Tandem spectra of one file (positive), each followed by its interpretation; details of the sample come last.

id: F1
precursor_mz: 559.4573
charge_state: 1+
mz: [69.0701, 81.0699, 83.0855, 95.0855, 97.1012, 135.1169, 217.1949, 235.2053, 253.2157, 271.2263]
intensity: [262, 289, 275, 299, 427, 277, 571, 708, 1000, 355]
ion: ["C5H9+", "C6H9+", "C6H11+", "C7H11+", "C7H13+", "C10H15+", "C16H25+", "C16H27O+", "C16H29O2+", "C16H31O3+"]
Interpretation: Best ion formula, uncertain: C32H63O7+. Confidence 0.53. RT = 318 s.
Possible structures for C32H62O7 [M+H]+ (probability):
  O=C(O)CCCCCCCCC(O)CCCCCCOC(=O)CCCCCCCCC(O)CCCCCCO (0.07)
  O=C(O)CCCCCCCCC(CCCCCCO)OC(=O)CCCCCCCCC(O)CCCCCCO (0.06)
  none of these (0.87)

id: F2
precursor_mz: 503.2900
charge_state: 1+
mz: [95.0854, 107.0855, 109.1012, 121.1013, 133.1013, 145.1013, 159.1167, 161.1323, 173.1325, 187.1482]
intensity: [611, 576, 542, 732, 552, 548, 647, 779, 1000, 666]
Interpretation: Small ions: 173.1325 C13H17+, 161.1323 C12H17+, 159.1167 C12H15+, 145.1013 C11H13+, 133.1013 C10H13+, 121.1013 C9H13+, 109.1012 C8H13+, 107.0855 C8H11+, 95.0854 C7H11+. RT = 259 s

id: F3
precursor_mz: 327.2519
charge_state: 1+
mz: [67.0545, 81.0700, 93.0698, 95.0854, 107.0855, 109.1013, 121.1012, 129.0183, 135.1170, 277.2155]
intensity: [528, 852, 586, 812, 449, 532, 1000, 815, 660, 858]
ion: ["C5H7+", "C6H9+", "C7H9+", "C7H11+", "C8H11+", "C8H13+", "C9H13+", "C5H5O4+", "C10H15+", "C18H29O2+"]
Interpretation: Ion C19H35O4+, likely [M+H]+ of C19H34O4; structure open. Confidence 0.79. RT = 332 s

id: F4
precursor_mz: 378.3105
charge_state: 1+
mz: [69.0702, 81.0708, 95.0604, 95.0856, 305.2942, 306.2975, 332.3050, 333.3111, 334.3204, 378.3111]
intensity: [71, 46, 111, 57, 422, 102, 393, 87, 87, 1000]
ion: ["C5H9+", "C6H9+", "C5H7N2+", "C7H11+", "C20H37N2+", null, "C21H38N3+", null, "C21H40N3+", "C22H40N3O2+ precursor"]
Interpretation: Ion C22H40N3O2+, likely [M+H]+ of C22H39N3O2; structure open. Confidence 0.79. RT = 276 s

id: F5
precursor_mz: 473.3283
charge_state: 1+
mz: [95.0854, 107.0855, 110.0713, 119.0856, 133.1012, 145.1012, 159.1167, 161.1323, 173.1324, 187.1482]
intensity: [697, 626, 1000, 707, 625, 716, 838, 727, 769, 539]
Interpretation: Small ions: 173.1324 C13H17+, 161.1323 C12H17+, 159.1167 C12H15+, 145.1012 C11H13+, 133.1012 C10H13+, 119.0856 C9H11+, 107.0855 C8H11+, 95.0854 C7H11+. RT = 213 s

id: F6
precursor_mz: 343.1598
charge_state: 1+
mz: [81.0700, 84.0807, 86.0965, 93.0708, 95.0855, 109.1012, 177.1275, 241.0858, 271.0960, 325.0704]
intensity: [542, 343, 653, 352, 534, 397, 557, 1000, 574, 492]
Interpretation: Small ions: 109.1012 C8H13+, 95.0855 C7H11+, 93.0708 C7H9+, 86.0965 C5H12N+, 84.0807 C5H10N+, 81.0700 C6H9+. RT = 192 s

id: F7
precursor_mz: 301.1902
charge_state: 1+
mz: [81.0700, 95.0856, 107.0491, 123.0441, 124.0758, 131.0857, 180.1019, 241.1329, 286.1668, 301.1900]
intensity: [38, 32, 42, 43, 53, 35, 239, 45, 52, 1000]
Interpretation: Ranked ion formulas (unconfirmed): C18H25N2O2+ (score 0.56, explains 92%). If right, neutral C18H24N2O2, [M+H]+. Assuming C18H25N2O2+: peaks explained: 241.1329 C15H17N2O+, 180.1019 C10H14NO2+, 131.0857 C10H11+, 124.0758 C7H10NO+, 123.0441 C7H7O2+, 107.0491 C7H7O+, 95.0856 C7H11+, 81.0700 C6H9+. RT = 195 s

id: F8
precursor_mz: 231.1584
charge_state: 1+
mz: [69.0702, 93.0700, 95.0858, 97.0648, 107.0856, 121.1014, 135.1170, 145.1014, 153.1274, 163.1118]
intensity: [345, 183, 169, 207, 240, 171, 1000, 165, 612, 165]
ion: ["C5H9+", "C7H9+", "C7H11+", "C6H9O+", "C8H11+", "C9H13+", "C10H15+", "C11H13+", "C10H17O+", "C11H15O+"]
Interpretation: [M+H]+ of C12H22O4; a weak lead is 11-methoxy-11-oxoundecanoic acid, COC(=O)CCCCCCCCCC(=O)O or something close to it. Confidence 0.51. RT = 270 s.
Possible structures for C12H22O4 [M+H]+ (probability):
  11-methoxy-11-oxoundecanoic acid, COC(=O)CCCCCCCCCC(=O)O (0.22)
  Dodecanedioic acid, O=C(O)CCCCCCCCCCC(=O)O (0.13)
  none of these (0.65)

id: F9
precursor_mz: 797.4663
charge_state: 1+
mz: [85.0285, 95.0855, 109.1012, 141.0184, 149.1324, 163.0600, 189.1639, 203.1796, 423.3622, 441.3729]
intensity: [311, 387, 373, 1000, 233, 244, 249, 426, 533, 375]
ion: ["C4H5O2+", "C7H11+", "C8H13+", "C6H5O4+", "C11H17+", "C6H11O5+", "C14H21+", "C15H23+", "C30H47O+", "C30H49O2+"]
Interpretation: [M+H]+ of C42H68O14; a weak lead is Soyasaponin III, CC1(C)CC(O)C2(C)CCC3(C)C(=CCC4C5(C)CCC(OC6OC(C(=O)O)C(O)C(O)C6OC6OC(CO)C(O)C(O)C6O)C(C)(CO)C5CCC43C)C2C1 or something close to it. Confidence 0.52. RT = 270 s.
Possible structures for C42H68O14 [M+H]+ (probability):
  Soyasaponin III, CC1(C)CC(O)C2(C)CCC3(C)C(=CCC4C5(C)CCC(OC6OC(C(=O)O)C(O)C(O)C6OC6OC(CO)C(O)C(O)C6O)C(C)(CO)C5CCC43C)C2C1 (0.29)
  none of these (0.71)

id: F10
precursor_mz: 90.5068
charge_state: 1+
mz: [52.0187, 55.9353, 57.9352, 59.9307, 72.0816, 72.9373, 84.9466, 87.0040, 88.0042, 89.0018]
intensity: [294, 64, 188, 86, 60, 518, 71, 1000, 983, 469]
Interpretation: Not annotated. RT = 330 s

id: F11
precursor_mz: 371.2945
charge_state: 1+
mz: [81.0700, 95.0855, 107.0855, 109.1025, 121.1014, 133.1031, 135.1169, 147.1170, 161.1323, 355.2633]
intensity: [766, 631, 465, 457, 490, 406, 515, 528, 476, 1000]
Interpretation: Small ions: 161.1323 C12H17+, 147.1170 C11H15+, 135.1169 C10H15+, 121.1014 C9H13+, 109.1025 C8H13+, 107.0855 C8H11+, 95.0855 C7H11+, 81.0700 C6H9+. RT = 312 s

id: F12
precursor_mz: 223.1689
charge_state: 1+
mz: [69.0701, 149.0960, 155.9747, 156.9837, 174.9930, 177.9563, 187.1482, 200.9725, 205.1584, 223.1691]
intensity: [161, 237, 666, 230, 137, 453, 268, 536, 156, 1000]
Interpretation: Ion formula C14H23O2+; adduct and structure open. RT = 324 s

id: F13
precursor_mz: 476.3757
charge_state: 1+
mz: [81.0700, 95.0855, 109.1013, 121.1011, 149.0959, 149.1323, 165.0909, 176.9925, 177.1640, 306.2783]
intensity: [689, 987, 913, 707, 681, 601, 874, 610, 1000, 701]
ion: ["C6H9+", "C7H11+", "C8H13+", "C9H13+", "C10H13O+", "C11H17+", "C10H13O2+", null, "C13H21+", "C20H36NO+"]
Interpretation: Best ion formula, uncertain: C29H50NO4+. This ion alone may not settle the call. Confidence 0.58. RT = 325 s

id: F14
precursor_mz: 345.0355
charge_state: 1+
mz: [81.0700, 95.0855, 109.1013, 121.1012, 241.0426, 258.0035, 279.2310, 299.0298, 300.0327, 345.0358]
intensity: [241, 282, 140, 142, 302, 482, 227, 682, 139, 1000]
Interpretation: Ion C16H13N2O3S2+, likely [M+H]+ of C16H12N2O3S2; structure open. RT = 267 s

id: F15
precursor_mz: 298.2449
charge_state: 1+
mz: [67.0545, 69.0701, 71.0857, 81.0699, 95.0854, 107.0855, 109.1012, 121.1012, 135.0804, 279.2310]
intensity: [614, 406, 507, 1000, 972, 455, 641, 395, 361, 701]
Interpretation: Best ion formula, uncertain: C18H33O3+. What was isolated is the M+1 isotope of that ion. Confidence 0.83. RT = 296 s

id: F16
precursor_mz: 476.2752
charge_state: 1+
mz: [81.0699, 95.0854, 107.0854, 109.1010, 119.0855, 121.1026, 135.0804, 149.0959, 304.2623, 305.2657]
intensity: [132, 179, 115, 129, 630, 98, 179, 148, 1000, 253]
ion: ["C6H9+", "C7H11+", "C8H11+", "C8H13+", "C9H11+", null, "C9H11O+", "C10H13O+", "C20H34NO+", null]
Interpretation: [M+H]+ of C23H42NO7P; a weak lead is GP-NAE 18:3, CCC=CCC=CCC=CCCCCCCCC(=O)NCCOP(=O)(O)OCC(O)CO or something close to it. A better scan would help confirm this. Confidence 0.65. RT = 296 s.
Possible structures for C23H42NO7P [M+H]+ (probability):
  GP-NAE 18:3, CCC=CCC=CCC=CCCCCCCCC(=O)NCCOP(=O)(O)OCC(O)CO (0.65)
  none of these (0.35)

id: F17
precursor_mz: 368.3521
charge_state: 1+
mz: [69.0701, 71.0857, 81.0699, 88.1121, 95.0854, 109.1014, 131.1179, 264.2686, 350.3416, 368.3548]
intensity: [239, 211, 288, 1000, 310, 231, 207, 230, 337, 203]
ion: ["C5H9+", "C5H11+", "C6H9+", "C5H14N+", "C7H11+", "C8H13+", null, "C18H34N+", "C23H44NO+", "C23H46NO2+ precursor"]
Interpretation: Best ion formula, uncertain: C23H46NO2+. This spectrum alone may not be enough to confirm it. Confidence 0.67. RT = 334 s

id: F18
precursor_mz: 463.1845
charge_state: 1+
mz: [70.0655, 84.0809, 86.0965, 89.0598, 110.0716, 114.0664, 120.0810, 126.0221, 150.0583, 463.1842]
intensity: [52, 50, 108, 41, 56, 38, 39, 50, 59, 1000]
ion: ["C4H8N+", "C5H10N+", "C5H12N+", null, null, null, "C8H10N+", null, null, "C24H28N2NaO6+ precursor"]
Interpretation: Likely Diferuloyl putrescine, COc1cc(C=CC(=O)NCCCCNC(=O)C=Cc2ccc(O)c(OC)c2)ccc1O (C24H28N2O6, [M+Na]+). Class: Cinnamic acids and derivatives. This ion alone may not settle the call. Confidence 0.89. RT = 193 s

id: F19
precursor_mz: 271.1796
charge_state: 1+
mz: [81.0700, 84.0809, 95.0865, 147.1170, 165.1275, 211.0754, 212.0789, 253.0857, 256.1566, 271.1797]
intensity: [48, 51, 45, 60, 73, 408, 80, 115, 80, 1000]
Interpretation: Small ions: 147.1170 C11H15+, 95.0865 C7H11+, 84.0809 C5H10N+, 81.0700 C6H9+. RT = 207 s

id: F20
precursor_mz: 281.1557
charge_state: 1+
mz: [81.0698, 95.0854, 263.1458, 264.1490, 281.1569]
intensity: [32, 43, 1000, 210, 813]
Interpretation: Losses from the precursor: H2O to 263.1458. Ranked ion formulas (unconfirmed): C16H25O2S+ (score 0.24, explains 75%). RT = 222 s

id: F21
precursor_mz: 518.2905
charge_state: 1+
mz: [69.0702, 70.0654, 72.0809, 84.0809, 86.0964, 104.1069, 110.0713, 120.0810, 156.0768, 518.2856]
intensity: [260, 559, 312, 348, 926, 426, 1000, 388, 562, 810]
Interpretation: Small ions: 120.0810 C8H10N+, 104.1069 C5H14NO+, 86.0964 C5H12N+, 84.0809 C5H10N+, 72.0809 C4H10N+, 70.0654 C4H8N+, 69.0702 C5H9+. RT = 192 s

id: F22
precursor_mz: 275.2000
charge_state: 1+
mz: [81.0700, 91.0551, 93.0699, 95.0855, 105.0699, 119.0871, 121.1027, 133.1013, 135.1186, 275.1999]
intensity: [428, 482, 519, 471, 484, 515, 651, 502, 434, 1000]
ion: ["C6H9+", "C7H7+", "C7H9+", "C7H11+", "C8H9+", null, null, "C10H13+", null, "C18H27O2+ precursor"]
Interpretation: Ion formula C18H27O2+; adduct and structure open. Class: Fatty Acyls. Confidence 1.00. RT = 253 s

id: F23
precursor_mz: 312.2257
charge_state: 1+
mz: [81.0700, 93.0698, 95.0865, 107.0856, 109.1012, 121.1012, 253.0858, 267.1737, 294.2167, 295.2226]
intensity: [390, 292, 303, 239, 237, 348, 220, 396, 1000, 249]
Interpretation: Losses from the precursor: H2O to 294.2167. Small ions: 121.1012 C9H13+, 109.1012 C8H13+, 107.0856 C8H11+, 95.0865 C7H11+, 93.0698 C7H9+, 81.0700 C6H9+. RT = 211 s

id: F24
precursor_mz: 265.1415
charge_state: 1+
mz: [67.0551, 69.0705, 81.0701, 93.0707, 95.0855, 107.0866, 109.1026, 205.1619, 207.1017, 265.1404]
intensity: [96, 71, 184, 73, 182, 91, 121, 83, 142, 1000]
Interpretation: Small ions: 109.1026 C8H13+, 107.0866 C8H11+, 95.0855 C7H11+, 93.0707 C7H9+, 81.0701 C6H9+, 69.0705 C5H9+, 67.0551 C5H7+. RT = 269 s

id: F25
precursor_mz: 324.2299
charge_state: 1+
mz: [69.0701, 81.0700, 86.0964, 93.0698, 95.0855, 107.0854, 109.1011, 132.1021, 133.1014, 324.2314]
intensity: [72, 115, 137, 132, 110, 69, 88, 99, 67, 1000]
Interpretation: Small ions: 133.1014 C10H13+, 109.1011 C8H13+, 107.0854 C8H11+, 95.0855 C7H11+, 93.0698 C7H9+, 86.0964 C5H12N+, 81.0700 C6H9+, 69.0701 C5H9+. Ranked ion formulas (unconfirmed): C22H30NO+ (score 0.08, explains 81%). RT = 237 s

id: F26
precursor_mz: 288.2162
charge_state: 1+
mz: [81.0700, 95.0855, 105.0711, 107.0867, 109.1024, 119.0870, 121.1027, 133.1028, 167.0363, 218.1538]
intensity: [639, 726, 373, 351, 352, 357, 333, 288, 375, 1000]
ion: ["C6H9+", "C7H11+", "C8H9+", "C8H11+", "C8H13+", null, null, null, null, "C14H20NO+"]
Interpretation: Ion formula C15H30NO4+; adduct and structure open. A better scan would help confirm this. Confidence 0.97. RT = 270 s

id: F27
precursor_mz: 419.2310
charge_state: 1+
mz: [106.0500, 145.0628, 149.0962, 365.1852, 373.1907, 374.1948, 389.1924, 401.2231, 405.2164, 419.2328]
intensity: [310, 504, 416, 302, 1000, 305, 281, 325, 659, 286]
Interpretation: Losses from the precursor: H2O to 401.2231, C2H6O to 373.1907. Small ions: 106.0500 C3H8NO3+. Ranked ion formulas (unconfirmed): C18H35N4O5S+ (score 0.16, explains 85%). RT = 307 s

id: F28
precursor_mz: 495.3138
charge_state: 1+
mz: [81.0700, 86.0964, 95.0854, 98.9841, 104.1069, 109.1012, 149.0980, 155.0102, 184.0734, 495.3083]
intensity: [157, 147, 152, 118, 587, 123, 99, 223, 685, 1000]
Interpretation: Small ions: 109.1012 C8H13+, 104.1069 C5H14NO+, 95.0854 C7H11+, 86.0964 C5H12N+, 81.0700 C6H9+. RT = 303 s

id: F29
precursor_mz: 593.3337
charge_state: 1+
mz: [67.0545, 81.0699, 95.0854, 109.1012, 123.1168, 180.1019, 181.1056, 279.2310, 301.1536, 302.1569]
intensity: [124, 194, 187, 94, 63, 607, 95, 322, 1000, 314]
ion: ["C5H7+", "C6H9+", "C7H11+", "C8H13+", "C9H15+", "C10H14NO2+", null, "C18H31O2+", "C17H21N2O3+", null]
Interpretation: Ion formula C33H45N4O6+; adduct and structure open. Class: Tetrapyrroles and derivatives. A better scan would help confirm this. Confidence 0.97. RT = 326 s

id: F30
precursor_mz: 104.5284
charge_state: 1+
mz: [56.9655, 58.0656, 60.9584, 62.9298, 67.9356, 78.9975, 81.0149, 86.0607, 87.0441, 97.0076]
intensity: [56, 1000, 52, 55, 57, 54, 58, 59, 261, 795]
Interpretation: Unassigned. RT = 538 s

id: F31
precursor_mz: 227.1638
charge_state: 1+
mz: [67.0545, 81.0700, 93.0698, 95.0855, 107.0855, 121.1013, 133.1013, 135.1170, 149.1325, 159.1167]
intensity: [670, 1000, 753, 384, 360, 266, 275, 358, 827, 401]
ion: ["C5H7+", "C6H9+", "C7H9+", "C7H11+", "C8H11+", "C9H13+", "C10H13+", "C10H15+", "C11H17+", "C12H15+"]
Interpretation: Ion C13H23O3+, likely [M+H]+ of C13H22O3; structure open. Class: Fatty Acyls. Confidence 0.77. RT = 272 s

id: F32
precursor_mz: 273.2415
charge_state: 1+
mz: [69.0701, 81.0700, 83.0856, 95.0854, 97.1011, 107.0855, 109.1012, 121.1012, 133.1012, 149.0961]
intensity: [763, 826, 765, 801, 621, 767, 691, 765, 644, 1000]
ion: ["C5H9+", "C6H9+", "C6H11+", "C7H11+", "C7H13+", "C8H11+", "C8H13+", "C9H13+", "C10H13+", null]
Interpretation: Ion C16H33O3+, likely [M+H]+ of C16H32O3; structure open. Class: Fatty Acyls. Confidence 0.98. RT = 313 s

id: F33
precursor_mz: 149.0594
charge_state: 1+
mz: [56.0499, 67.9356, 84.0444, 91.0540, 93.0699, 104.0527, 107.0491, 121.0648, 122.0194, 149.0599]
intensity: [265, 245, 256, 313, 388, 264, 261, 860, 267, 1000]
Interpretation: Ion formula C9H9O2+; adduct and structure open. RT = 199 s

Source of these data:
Species: Mus musculus
Mass spectrometer: Q-Exactive
Study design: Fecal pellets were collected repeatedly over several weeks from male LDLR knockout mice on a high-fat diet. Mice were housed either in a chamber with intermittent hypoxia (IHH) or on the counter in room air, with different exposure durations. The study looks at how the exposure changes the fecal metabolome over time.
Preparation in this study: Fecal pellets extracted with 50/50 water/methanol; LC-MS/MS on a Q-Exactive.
Sample: material: feces; dose: 4 weeks; latitude and longitude as deposited: 32.84 N, 117.26 W; treatment: room air control; extract: 50/50 water/methanol; setting: On counter; time: collection 1; cage: 11; medium: high-fat diet; genotype: LDLR knockout
Title: Mouse Fecal Metabolites
